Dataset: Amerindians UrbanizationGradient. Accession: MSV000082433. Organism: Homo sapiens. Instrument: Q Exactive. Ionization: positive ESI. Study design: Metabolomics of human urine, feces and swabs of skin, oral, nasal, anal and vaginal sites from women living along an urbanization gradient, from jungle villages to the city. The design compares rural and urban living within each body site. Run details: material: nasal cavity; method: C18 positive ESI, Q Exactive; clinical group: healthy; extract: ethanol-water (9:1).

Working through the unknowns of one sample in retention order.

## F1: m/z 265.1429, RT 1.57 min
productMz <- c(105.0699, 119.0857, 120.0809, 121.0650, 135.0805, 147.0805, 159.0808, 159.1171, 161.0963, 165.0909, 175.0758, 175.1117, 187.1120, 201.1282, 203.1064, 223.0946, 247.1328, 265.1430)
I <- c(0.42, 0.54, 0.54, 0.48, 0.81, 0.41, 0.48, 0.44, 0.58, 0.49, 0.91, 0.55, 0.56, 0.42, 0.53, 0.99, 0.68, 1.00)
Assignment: Losses from the precursor: H2O to 247.1328, CH2O2 + H2O to 201.1282, C6H10O4 to 119.0857. Fragments with one fitting formula: 159.1171 C12H15+, 135.0805 C9H11O+, 121.0650 C8H9O+, 120.0809 C8H10N+, 119.0857 C9H11+, 105.0699 C8H9+.

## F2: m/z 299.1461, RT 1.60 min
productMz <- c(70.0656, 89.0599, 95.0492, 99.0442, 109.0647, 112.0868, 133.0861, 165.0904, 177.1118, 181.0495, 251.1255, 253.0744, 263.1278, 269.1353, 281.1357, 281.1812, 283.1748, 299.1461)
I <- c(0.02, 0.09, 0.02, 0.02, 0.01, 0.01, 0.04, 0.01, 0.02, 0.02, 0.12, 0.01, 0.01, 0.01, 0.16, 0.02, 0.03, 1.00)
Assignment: Losses from the precursor: H2O to 281.1357. Formula candidates: C11H19N6O4+ (score 0.77, explains 77%). The first would be C11H18N6O4 as [M+H]+. Under C11H19N6O4+: peaks explained: 281.1357 C11H17N6O3+, 269.1353 C10H17N6O3+, 251.1255 C10H15N6O2+, 112.0868 C5H10N3+, 109.0647 C7H9O+, 99.0442 C5H7O2+, 95.0492 C6H7O+, 89.0599 C4H9O2+, 70.0656 C4H8N+.

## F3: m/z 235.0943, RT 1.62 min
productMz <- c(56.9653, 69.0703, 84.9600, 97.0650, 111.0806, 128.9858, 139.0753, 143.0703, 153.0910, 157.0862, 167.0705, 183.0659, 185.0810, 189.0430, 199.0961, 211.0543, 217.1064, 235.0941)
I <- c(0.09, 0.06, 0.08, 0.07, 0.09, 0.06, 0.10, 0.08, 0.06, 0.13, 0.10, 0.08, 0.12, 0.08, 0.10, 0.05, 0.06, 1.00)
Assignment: Fragments with one fitting formula: 157.0862 C8H13O3+, 143.0703 C7H11O3+, 111.0806 C7H11O+, 97.0650 C6H9O+, 69.0703 C5H9+.

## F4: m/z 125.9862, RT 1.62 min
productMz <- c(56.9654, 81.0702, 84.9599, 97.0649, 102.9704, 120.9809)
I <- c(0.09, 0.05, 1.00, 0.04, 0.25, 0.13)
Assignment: Likely calcium adduct ion: CaC3H4NO2+.

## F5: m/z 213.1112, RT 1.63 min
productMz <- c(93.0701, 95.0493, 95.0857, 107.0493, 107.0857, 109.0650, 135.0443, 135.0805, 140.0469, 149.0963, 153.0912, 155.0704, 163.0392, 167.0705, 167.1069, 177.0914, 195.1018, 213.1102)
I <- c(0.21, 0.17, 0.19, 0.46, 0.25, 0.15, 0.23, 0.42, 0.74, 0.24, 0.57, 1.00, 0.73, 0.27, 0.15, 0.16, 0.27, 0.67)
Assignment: Losses from the precursor: H2O to 195.1018, C2H6O to 167.0705, C2H4O2 to 153.0912, CH2O2 + H2O to 149.0963. Fragments with one fitting formula: 155.0704 C8H11O3+, 149.0963 C10H13O+, 135.0805 C9H11O+, 109.0650 C7H9O+, 107.0857 C8H11+, 107.0493 C7H7O+, 95.0857 C7H11+, 95.0493 C6H7O+, 93.0701 C7H9+.

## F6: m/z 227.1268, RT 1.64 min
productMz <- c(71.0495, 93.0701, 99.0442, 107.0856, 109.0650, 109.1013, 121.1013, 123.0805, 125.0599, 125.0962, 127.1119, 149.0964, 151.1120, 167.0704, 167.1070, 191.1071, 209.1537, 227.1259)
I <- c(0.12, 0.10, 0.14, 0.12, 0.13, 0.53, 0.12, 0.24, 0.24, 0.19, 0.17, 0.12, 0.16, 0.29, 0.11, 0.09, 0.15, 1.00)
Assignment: Losses from the precursor: 2 H2O to 191.1071, C2H4O2 to 167.1070. Formula candidates: C12H19O4+ (score 0.84, explains 95%). Under C12H19O4+: fragment formulas: 191.1071 C12H15O2+, 167.1070 C10H15O2+, 167.0704 C9H11O3+, 151.1120 C10H15O+, 149.0964 C10H13O+, 127.1119 C8H15O+, 125.0599 C7H9O2+, 109.1013 C8H13+, 109.0650 C7H9O+, 107.0856 C8H11+, 99.0442 C5H7O2+, 93.0701 C7H9+, 71.0495 C4H7O+.

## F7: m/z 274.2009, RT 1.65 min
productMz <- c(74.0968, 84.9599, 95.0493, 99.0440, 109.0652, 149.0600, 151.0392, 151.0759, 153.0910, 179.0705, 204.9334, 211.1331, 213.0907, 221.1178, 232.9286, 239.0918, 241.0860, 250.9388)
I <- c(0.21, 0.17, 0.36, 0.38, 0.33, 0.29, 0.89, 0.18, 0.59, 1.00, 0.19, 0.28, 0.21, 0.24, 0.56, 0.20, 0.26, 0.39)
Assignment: Ion formula C14H28NO4+; adduct and structure open. This scan alone may not settle the call. Some main peaks are unassigned, so the spectrum may be mixed.

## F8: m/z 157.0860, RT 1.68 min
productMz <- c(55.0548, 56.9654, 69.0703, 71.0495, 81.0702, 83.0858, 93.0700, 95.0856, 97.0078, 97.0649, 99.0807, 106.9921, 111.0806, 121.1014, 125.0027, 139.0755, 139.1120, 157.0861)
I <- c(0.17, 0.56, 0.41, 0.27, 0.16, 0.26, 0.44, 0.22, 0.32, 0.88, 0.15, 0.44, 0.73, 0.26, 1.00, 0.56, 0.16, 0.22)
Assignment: Ion C8H13O3+, likely [M+H]+ of C8H12O3; structure open.
Assigned peaks: 55.0548 = C4H7+ loss of C4H6O3; 69.0703 = C5H9+ loss of C3H4O3; 71.0495 = C4H7O+ loss of C4H6O2; 81.0702 = C6H9+ loss of C2H4O3; 83.0858 = C6H11+ loss of C2H2O3; 93.0700 = C7H9+ loss of CH2O2 + H2O; 95.0856 = C7H11+ loss of CH2O3; 97.0649 = C6H9O+ loss of C2H4O2; 99.0807 = C6H11O+ loss of C2H2O2; 111.0806 = C7H11O+ loss of CH2O2; 139.0755 = C8H11O2+ loss of H2O; 157.0861 = precursor

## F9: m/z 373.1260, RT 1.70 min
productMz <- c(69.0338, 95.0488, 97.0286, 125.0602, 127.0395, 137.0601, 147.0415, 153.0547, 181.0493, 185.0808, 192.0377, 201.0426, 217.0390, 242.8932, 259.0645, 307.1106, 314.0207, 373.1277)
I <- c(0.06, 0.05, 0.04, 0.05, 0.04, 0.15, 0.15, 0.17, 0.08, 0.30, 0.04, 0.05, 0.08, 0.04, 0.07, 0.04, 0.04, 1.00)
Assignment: Fragments with one fitting formula: 153.0547 C8H9O3+, 127.0395 C6H7O3+, 125.0602 C7H9O2+, 97.0286 C5H5O2+, 69.0338 C4H5O+.

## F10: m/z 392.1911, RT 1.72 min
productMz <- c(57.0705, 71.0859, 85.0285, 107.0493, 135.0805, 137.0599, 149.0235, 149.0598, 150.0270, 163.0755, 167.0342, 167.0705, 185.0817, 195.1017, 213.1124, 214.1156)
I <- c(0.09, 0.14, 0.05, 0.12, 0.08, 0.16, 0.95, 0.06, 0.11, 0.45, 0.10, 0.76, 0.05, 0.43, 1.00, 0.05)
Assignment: [M+NH4]+ of C17H26O9; a weak lead is Dihydrosyringin, COc1cc(CCCO)cc(OC)c1OC1OC(CO)C(O)C(O)C1O or something close to it.
Possible structures for C17H26O9 [M+NH4]+ (probability): 0.61 Dihydrosyringin, COc1cc(CCCO)cc(OC)c1OC1OC(CO)C(O)C(O)C1O; 0.39 not listed
Assigned peaks: 57.0705 = C4H9+; 71.0859 = C5H11+; 85.0285 = C4H5O2+; 107.0493 = C7H7O+; 135.0805 = C9H11O+; 137.0599 = C8H9O2+; 149.0235 = C8H5O3+; 149.0598 = C9H9O2+; 163.0755 = C10H11O2+; 167.0342 = C8H7O4+; 167.0705 = C9H11O3+; 185.0817 = C9H13O4+; 195.1017 = C11H15O3+ loss of C6H15NO6; 213.1124 = C11H17O4+ loss of C6H13NO5

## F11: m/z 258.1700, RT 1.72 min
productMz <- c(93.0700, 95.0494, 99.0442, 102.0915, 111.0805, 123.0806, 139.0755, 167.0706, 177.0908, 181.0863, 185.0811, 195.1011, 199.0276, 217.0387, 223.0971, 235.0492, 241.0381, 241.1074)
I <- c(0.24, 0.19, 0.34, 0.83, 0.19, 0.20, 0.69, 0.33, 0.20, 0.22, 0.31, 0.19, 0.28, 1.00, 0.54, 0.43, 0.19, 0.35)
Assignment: Ion formula C13H24NO4+; adduct and structure open.
Assigned peaks: 93.0700 = C7H9+ loss of C6H15NO4; 95.0494 = C6H7O+ loss of C7H17NO3; 99.0442 = C5H7O2+ loss of C8H17NO2; 111.0805 = C7H11O+ loss of C6H13NO3; 139.0755 = C8H11O2+ loss of C5H13NO2; 177.0908 = C11H13O2+ loss of C2H11NO2; 181.0863 = C10H13O3+ loss of C3H11NO; 185.0811 = C9H13O4+ loss of C4H11N; 195.1011 = C11H15O3+ loss of C2H9NO

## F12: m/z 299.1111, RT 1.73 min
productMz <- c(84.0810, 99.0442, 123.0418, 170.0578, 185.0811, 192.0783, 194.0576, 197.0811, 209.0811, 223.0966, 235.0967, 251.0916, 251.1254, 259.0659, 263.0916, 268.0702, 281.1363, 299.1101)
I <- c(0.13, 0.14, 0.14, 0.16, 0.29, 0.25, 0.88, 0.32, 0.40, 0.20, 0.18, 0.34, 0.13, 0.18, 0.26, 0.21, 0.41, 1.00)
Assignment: Losses from the precursor: CH5N to 268.0702. Fragments with one fitting formula: 99.0442 C5H7O2+, 84.0810 C5H10N+.

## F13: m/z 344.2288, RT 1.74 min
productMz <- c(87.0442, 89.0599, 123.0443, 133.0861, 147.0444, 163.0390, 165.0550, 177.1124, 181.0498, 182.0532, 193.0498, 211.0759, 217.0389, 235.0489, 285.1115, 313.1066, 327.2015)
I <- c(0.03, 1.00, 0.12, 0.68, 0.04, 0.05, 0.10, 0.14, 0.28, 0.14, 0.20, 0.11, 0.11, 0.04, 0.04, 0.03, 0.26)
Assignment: [M+NH4]+ of C14H30O8, probably heptaethylene glycol, OCCOCCOCCOCCOCCOCCOCCO.
Possible structures for C14H30O8 [M+NH4]+ (probability): 0.79 heptaethylene glycol, OCCOCCOCCOCCOCCOCCOCCO; 0.21 not listed
Assigned peaks: 89.0599 = C4H9O2+; 123.0443 = C7H7O2+; 165.0550 = C9H9O3+ loss of C5H25NO5; 177.1124 = C8H17O4+ loss of C6H17NO4; 327.2015 = C14H31O8+ loss of NH3

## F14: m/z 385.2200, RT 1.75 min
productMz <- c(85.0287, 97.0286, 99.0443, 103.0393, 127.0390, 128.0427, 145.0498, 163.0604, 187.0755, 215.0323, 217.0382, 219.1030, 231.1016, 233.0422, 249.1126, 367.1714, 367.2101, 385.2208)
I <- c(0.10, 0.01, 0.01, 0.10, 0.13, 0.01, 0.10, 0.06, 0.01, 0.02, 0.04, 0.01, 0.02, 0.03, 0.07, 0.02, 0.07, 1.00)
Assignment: Losses from the precursor: H2O to 367.2101. Formula candidates: C18H34NaO7+ (score 0.64, explains 57%). The first would be C18H34O7 as [M+Na]+. Under C18H34NaO7+: assigned ions: 367.2101 C18H32NaO6+, 187.0755 C12H11O2+, 163.0604 C6H11O5+, 145.0498 C6H9O4+, 127.0390 C6H7O3+, 103.0393 C4H7O3+, 99.0443 C5H7O2+, 97.0286 C5H5O2+, 85.0287 C4H5O2+.

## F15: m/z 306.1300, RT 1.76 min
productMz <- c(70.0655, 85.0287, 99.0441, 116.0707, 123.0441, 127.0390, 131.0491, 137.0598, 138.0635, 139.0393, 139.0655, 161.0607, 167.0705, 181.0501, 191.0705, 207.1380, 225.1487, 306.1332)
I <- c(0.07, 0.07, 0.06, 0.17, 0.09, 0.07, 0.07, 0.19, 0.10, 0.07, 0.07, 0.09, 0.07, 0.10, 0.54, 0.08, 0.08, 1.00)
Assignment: Fragments with one fitting formula: 139.0393 C7H7O3+, 127.0390 C6H7O3+, 123.0441 C7H7O2+, 116.0707 C5H10NO2+, 99.0441 C5H7O2+, 85.0287 C4H5O2+, 70.0655 C4H8N+.

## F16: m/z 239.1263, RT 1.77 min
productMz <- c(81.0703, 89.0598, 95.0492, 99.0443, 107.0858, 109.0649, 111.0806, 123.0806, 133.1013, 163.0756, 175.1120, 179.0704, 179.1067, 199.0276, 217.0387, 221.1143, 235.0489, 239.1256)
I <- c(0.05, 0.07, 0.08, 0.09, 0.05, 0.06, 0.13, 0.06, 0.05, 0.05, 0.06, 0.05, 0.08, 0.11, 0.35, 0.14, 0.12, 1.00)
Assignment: Tentative composition C11H20NaO4+. The call may need more than this one scan.
Assigned peaks: 81.0703 = C6H9+ loss of C5H11NaO4; 89.0598 = C4H9O2+ loss of C7H11NaO2; 95.0492 = C6H7O+ loss of C5H13NaO3; 99.0443 = C5H7O2+ loss of C6H13NaO2; 107.0858 = C8H11+ loss of C3H9NaO4; 109.0649 = C7H9O+ loss of C4H11NaO3; 111.0806 = C7H11O+ loss of C4H9NaO3; 179.1067 = C11H15O2+ loss of H5NaO2; 221.1143 = C11H18NaO3+ loss of H2O; 239.1256 = precursor

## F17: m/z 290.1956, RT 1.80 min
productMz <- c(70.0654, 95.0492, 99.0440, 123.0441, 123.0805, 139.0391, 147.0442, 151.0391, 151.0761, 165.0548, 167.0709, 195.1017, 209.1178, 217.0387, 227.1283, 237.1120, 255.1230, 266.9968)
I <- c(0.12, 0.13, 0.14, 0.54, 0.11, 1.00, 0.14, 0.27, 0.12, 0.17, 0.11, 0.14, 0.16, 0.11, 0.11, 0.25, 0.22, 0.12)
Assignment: Ion C14H28NO5+, likely [M+H]+ of C14H27NO5; structure open. This scan alone may not settle the call.
Assigned peaks: 70.0654 = C4H8N+; 95.0492 = C6H7O+ loss of C8H21NO4; 99.0440 = C5H7O2+ loss of C9H21NO3; 123.0441 = C7H7O2+ loss of C7H21NO3; 139.0391 = C7H7O3+ loss of C7H21NO2; 147.0442 = C9H7O2+ loss of C5H21NO3; 151.0391 = C8H7O3+ loss of C6H21NO2; 151.0761 = C9H11O2+ loss of C5H17NO3; 195.1017 = C11H15O3+ loss of C3H13NO2; 209.1178 = C12H17O3+ loss of C2H11NO2; 227.1283 = C12H19O4+ loss of C2H9NO

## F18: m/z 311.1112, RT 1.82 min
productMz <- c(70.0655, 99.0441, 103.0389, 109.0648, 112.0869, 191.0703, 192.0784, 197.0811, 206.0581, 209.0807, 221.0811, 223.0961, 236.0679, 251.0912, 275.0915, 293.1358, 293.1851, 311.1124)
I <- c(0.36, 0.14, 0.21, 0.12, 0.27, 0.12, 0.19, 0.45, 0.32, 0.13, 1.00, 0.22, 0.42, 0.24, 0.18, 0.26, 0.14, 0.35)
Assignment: Losses from the precursor: 2 H2O to 275.0915, C2H4O2 to 251.0912. Fragments with one fitting formula: 112.0869 C5H10N3+, 109.0648 C7H9O+, 103.0389 C4H7O3+, 99.0441 C5H7O2+, 70.0655 C4H8N+.

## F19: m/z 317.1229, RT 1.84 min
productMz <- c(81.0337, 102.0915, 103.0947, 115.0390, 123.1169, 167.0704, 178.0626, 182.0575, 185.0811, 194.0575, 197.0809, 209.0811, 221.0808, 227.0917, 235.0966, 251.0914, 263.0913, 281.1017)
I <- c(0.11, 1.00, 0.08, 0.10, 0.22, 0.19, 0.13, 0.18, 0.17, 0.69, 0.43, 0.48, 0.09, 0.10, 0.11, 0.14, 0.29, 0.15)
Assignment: Ion C14H21O8+, likely [M+H]+ of C14H20O8; structure open.
Assigned peaks: 81.0337 = C5H5O+; 115.0390 = C5H7O3+; 123.1169 = C9H15+ loss of C5H6O8; 167.0704 = C9H11O3+ loss of C5H10O5; 178.0626 = C10H10O3+•; 182.0575 = C9H10O4+•; 185.0811 = C9H13O4+ loss of C5H8O4; 194.0575 = C10H10O4+•; 197.0809 = C10H13O4+ loss of C4H8O4; 209.0811 = C11H13O4+ loss of C3H8O4; 221.0808 = C12H13O4+ loss of C2H8O4; 227.0917 = C11H15O5+ loss of C3H6O3; 235.0966 = C13H15O4+ loss of CH6O4; 251.0914 = C13H15O5+ loss of CH6O3; 263.0913 = C14H15O5+ loss of 3 H2O; 281.1017 = C14H17O6+ loss of 2 H2O

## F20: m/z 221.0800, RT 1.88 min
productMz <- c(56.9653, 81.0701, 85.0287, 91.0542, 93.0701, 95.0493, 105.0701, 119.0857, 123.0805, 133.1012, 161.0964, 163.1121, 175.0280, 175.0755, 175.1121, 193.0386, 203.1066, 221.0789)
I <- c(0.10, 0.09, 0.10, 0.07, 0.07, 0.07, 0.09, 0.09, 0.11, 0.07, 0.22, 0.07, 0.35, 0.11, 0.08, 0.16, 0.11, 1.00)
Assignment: Losses from the precursor: CH2O2 to 175.0755. Fragments with one fitting formula: 119.0857 C9H11+, 105.0701 C8H9+, 95.0493 C6H7O+, 93.0701 C7H9+, 91.0542 C7H7+, 85.0287 C4H5O2+, 81.0701 C6H9+.

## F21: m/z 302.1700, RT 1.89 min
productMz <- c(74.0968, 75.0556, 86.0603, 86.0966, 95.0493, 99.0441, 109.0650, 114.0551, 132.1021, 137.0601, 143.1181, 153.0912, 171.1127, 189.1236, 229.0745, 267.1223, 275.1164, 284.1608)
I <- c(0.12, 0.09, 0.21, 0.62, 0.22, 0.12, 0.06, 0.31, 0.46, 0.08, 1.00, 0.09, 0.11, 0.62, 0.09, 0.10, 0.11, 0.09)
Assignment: Ion C13H24N3O5+, likely [M+H]+ of C13H23N3O5; structure open.
Assigned peaks: 74.0968 = C4H12N+; 75.0556 = C2H7N2O+; 86.0603 = C4H8NO+; 86.0966 = C5H12N+; 95.0493 = C6H7O+; 99.0441 = C5H7O2+; 109.0650 = C7H9O+ loss of C6H15N3O4; 114.0551 = C5H8NO2+ loss of C8H16N2O3; 132.1021 = C6H14NO2+ loss of C7H10N2O3; 137.0601 = C8H9O2+ loss of C5H15N3O3; 143.1181 = C7H15N2O+ loss of C6H9NO4; 153.0912 = C9H13O2+ loss of C4H11N3O3; 171.1127 = C8H15N2O2+ loss of C5H9NO3; 189.1236 = C8H17N2O3+ loss of C5H7NO2; 284.1608 = C13H22N3O4+ loss of H2O

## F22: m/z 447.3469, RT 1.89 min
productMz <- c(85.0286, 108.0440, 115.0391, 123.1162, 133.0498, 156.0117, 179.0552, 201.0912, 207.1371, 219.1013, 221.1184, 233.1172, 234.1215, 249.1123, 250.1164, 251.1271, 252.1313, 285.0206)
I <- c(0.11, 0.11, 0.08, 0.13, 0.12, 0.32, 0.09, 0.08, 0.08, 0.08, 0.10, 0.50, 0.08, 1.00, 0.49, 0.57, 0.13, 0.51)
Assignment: Tentative composition C28H47O4+. This scan alone may not settle the call.
Assigned peaks: 85.0286 = C4H5O2+; 115.0391 = C5H7O3+; 123.1162 = C9H15+; 133.0498 = C5H9O4+; 201.0912 = C13H13O2+; 207.1371 = C13H19O2+; 219.1013 = C13H15O3+; 221.1184 = C13H17O3+; 233.1172 = C14H17O3+; 249.1123 = C14H17O4+ loss of C14H30; 251.1271 = C14H19O4+ loss of C14H28

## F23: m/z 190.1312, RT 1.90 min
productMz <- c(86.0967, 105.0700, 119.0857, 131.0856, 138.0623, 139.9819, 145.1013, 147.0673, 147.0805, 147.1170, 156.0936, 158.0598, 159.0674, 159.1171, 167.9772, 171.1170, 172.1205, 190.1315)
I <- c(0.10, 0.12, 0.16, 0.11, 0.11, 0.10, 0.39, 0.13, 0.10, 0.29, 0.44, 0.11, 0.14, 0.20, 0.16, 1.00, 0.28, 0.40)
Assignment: Fragments with one fitting formula: 86.0967 C5H12N+.

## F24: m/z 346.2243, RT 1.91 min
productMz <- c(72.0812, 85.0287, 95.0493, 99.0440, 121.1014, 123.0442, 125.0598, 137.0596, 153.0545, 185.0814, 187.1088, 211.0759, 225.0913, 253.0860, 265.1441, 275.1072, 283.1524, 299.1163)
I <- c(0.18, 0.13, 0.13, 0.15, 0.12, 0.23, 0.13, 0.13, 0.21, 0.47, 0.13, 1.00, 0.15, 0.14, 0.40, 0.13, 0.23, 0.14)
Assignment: Tentative composition C17H32NO6+. This scan alone may not settle the call.
Assigned peaks: 72.0812 = C4H10N+; 85.0287 = C4H5O2+; 95.0493 = C6H7O+; 99.0440 = C5H7O2+; 123.0442 = C7H7O2+; 125.0598 = C7H9O2+; 137.0596 = C8H9O2+; 153.0545 = C8H9O3+ loss of C9H23NO3; 185.0814 = C9H13O4+ loss of C8H19NO2; 265.1441 = C15H21O4+ loss of C2H11NO2

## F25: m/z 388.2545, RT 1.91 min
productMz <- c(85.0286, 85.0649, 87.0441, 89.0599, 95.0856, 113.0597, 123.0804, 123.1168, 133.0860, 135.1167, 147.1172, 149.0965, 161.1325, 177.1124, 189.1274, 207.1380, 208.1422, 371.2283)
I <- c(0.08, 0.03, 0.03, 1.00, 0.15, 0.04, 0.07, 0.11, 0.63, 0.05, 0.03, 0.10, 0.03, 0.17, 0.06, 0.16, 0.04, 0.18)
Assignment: [M+NH4]+ of C16H34O9, probably Octaethylene glycol, OCCOCCOCCOCCOCCOCCOCCOCCO.
Possible structures for C16H34O9 [M+NH4]+ (probability): 0.88 Octaethylene glycol, OCCOCCOCCOCCOCCOCCOCCOCCO; 0.12 not listed
Assigned peaks: 85.0286 = C4H5O2+; 89.0599 = C4H9O2+; 95.0856 = C7H11+; 123.1168 = C9H15+; 135.1167 = C10H15+; 149.0965 = C10H13O+; 177.1124 = C8H17O4+; 189.1274 = C13H17O+ loss of C3H21NO8; 207.1380 = C13H19O2+ loss of C3H19NO7; 371.2283 = C16H35O9+ loss of NH3
